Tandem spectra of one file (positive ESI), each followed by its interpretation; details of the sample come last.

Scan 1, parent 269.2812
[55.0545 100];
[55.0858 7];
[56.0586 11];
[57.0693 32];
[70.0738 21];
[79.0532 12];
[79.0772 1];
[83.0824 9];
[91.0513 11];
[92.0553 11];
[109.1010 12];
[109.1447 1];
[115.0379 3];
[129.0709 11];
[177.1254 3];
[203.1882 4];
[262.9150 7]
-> Likely formula C18H36O ([M+H]+, ion C18H37O+). (p = 0.71). Eluted at 2237 s.
Peak assignments: 55.0545: C4H7+; 57.0693: C4H9+; 109.1010: C8H13+

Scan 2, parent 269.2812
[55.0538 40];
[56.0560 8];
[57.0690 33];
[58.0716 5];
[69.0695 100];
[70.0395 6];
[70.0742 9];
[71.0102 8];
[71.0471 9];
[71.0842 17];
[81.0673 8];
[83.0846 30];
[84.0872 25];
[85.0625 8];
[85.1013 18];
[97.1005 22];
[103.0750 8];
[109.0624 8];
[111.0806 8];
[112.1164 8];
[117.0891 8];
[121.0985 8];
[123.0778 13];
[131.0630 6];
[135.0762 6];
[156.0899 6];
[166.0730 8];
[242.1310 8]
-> Likely formula C18H36O ([M+H]+, ion C18H37O+). (p = 0.88). Eluted at 2241 s.
Peak assignments: 55.0538: C4H7+; 57.0690: C4H9+; 69.0695: C5H9+; 71.0842: C5H11+; 83.0846: C6H11+; 85.1013: C6H13+; 97.1005: C7H13+

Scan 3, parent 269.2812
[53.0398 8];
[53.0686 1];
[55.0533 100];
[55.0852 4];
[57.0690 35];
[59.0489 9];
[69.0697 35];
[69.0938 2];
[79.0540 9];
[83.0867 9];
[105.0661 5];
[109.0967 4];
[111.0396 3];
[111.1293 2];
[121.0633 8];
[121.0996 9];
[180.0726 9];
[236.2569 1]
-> Likely formula C18H36O ([M+H]+, ion C18H37O+). A better scan would help confirm this. (p = 0.82). Eluted at 2241 s.
Peak assignments: 55.0533: C4H7+; 57.0690: C4H9+; 59.0489: C3H7O+; 69.0697: C5H9+

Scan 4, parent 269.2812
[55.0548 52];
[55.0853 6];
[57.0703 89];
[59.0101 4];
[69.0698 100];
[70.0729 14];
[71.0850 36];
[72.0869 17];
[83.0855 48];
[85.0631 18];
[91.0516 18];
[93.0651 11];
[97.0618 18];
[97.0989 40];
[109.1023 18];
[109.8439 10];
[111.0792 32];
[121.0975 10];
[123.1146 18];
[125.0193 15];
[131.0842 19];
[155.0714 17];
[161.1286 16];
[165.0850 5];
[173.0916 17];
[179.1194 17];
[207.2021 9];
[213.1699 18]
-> Likely formula C18H36O ([M+H]+, ion C18H37O+). (p = 0.90). Eluted at 2245 s.
Peak assignments: 55.0548: C4H7+; 57.0703: C4H9+; 69.0698: C5H9+; 71.0850: C5H11+; 83.0855: C6H11+; 85.0631: C5H9O+

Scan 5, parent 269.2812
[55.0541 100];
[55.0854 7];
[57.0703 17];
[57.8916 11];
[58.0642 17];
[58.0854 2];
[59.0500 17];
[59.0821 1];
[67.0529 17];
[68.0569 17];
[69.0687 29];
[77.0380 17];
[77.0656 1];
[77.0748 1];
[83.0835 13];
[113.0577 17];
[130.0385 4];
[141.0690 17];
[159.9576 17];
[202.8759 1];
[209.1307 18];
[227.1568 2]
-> Likely formula C18H36O ([M+H]+, ion C18H37O+). (p = 0.88). Eluted at 2245 s.
Peak assignments: 55.0541: C4H7+; 57.0703: C4H9+; 67.0529: C5H7+; 69.0687: C5H9+

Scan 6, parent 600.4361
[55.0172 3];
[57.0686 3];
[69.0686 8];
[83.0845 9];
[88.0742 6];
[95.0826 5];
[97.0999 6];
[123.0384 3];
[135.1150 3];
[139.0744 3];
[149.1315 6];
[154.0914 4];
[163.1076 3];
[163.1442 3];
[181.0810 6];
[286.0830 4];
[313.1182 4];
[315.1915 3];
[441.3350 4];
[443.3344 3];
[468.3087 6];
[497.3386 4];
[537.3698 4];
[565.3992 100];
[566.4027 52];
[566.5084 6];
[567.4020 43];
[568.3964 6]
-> Precursor loses H2O + NH3 to 565.3992. By mass alone: 149.1315 C11H17+, 97.0999 C7H13+, 88.0742 C4H10NO+, 83.0845 C6H11+, 69.0686 C5H9+. Eluted at 2246 s.

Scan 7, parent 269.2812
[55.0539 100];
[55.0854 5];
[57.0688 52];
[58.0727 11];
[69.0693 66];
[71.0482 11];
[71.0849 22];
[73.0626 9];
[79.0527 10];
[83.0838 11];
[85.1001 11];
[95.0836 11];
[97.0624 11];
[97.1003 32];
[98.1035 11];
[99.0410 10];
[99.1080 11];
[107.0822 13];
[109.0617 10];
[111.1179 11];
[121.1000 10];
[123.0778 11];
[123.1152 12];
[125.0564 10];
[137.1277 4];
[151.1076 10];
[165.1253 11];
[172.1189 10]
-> A weak lead: FOH 18:1, C18H36O, [M+H]+. (p = 0.59). Eluted at 2248 s.
Peak assignments: 55.0539: C4H7+; 57.0688: C4H9+; 69.0693: C5H9+; 71.0482: C4H7O+; 71.0849: C5H11+; 83.0838: C6H11+; 85.1001: C6H13+; 97.1003: C7H13+; 123.1152: C9H15+

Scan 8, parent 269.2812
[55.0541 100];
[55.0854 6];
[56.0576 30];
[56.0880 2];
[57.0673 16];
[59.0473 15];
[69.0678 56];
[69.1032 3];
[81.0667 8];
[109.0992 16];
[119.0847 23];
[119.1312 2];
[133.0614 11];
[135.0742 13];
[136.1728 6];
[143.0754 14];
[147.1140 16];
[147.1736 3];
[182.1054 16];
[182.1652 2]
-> Ion formula C18H37O+; adduct and structure open. A better scan would help confirm this. Some main peaks are unassigned, so the spectrum may be mixed. Eluted at 2249 s.

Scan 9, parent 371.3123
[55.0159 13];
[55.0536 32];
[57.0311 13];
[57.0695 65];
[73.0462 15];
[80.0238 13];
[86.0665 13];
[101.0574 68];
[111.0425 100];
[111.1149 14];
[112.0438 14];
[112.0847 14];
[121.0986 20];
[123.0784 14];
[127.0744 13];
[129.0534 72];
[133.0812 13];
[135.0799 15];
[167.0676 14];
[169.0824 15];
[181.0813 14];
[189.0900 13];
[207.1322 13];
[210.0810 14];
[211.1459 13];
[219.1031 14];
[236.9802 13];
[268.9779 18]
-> Ion formula C22H43O4+; adduct and structure open. Some main peaks are unassigned, so the spectrum may be mixed. Eluted at 2252 s.

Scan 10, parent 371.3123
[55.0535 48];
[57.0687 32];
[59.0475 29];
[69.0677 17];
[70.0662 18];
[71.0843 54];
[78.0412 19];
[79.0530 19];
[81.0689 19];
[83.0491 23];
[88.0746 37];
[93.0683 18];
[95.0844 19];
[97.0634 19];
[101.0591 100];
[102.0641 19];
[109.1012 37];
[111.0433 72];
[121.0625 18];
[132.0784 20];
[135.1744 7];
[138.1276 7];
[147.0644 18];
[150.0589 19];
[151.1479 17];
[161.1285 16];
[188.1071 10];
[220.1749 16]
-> By mass alone: 151.1479 C11H19+, 138.1276 C9H16N+, 109.1012 C8H13+, 95.0844 C7H11+, 93.0683 C7H9+, 88.0746 C4H10NO+, 83.0491 C5H7O+, 81.0689 C6H9+, 79.0530 C6H7+, 71.0843 C5H11+, 57.0687 C4H9+, 55.0535 C4H7+. Eluted at 2252 s.

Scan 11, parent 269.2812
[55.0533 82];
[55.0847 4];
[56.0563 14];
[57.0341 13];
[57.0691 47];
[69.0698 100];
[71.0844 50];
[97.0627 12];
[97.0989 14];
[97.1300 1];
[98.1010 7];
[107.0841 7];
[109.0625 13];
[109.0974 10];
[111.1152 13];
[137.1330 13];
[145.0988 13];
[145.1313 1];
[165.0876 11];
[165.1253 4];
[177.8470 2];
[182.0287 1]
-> A weak lead: FOH 18:1, C18H36O, [M+H]+. (p = 0.56). Eluted at 2253 s.
Peak assignments: 55.0533: C4H7+; 57.0341: C3H5O+; 57.0691: C4H9+; 69.0698: C5H9+; 71.0844: C5H11+; 111.1152: C8H15+

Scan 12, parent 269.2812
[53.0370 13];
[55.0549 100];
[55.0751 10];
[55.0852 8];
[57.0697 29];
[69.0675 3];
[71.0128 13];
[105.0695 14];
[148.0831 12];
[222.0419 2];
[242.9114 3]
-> Ion formula C18H37O+; adduct and structure open. A better scan would help confirm this. Eluted at 2253 s.

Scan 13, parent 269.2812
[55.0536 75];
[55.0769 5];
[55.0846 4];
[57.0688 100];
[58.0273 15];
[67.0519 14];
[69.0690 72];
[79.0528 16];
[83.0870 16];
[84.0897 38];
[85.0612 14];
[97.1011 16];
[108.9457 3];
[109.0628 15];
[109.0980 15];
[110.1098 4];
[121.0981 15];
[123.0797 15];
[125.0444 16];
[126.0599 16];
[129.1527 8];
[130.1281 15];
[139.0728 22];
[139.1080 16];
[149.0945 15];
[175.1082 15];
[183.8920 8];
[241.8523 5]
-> Likely formula C18H36O ([M+H]+, ion C18H37O+). Eluted at 2256 s.

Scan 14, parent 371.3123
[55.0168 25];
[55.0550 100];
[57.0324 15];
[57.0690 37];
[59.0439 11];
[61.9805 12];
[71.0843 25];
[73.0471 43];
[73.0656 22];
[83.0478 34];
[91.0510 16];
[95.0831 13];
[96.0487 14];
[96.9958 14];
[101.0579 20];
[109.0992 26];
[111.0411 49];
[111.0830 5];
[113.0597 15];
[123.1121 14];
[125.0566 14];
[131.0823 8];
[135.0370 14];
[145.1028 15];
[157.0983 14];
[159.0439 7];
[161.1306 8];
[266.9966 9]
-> Ion formula C22H43O4+; adduct and structure open. Eluted at 2257 s.

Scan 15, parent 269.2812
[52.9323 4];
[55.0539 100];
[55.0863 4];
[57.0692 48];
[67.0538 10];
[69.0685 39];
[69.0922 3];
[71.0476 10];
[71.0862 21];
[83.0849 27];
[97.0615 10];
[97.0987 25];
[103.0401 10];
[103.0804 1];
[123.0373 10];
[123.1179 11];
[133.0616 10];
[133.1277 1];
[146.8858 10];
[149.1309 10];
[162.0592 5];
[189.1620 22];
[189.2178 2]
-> Likely formula C18H36O ([M+H]+, ion C18H37O+). (p = 0.82). Eluted at 2260 s.
Peak assignments: 55.0539: C4H7+; 57.0692: C4H9+; 67.0538: C5H7+; 69.0685: C5H9+; 71.0476: C4H7O+; 83.0849: C6H11+

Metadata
Acquired on: 6520 Quadrupole Time-of-Flight LC/MS
Run type: blank
Study: Exometabolome of Brachypodium and rhizosphere Pseudomonas fluorescens with and without Fe
Keywords: Grass, Pseudomonas, Iron deficiency, Phytosiderophore
Accession: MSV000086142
